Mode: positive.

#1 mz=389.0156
strong (>30%): 307.0130 [C12H10F2KN2OS+ loss of C4H2O2] 389.0142 [precursor]
medium (5-30%): 291.0385 [C14H9F2N2OS+ loss of C2H3KO2]
weak (<5%): 329.0681
Result: Tentative composition C16H12F2KN2O3S+. This ion alone may not settle the call. (p = 0.61). RT = 0.4 min

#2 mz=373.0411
strong (>30%): 291.0383 373.0390 [precursor]
weak (<5%): 275.0652 [C14H12FN2OS+ loss of C2FNaO2] 355.2644
Result: Tentative composition C16H12F2N2NaO3S+. This ion alone may not settle the call. (p = 0.78). RT = 0.4 min

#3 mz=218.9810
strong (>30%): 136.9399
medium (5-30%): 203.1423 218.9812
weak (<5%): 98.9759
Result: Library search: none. Formula candidates: C5H9KO5P+, score 0.09. RT = 0.4 min

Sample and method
Organism: Homo sapiens
Study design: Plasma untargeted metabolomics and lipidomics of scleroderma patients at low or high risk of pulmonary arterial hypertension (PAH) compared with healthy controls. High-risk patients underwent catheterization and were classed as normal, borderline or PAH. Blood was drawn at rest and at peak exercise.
Sample: treatment: peak exercise; clinical group: scleroderma, low risk of PAH; method: reversed-phase LC-MS, positive mode, QTOF; material: plasma
Study: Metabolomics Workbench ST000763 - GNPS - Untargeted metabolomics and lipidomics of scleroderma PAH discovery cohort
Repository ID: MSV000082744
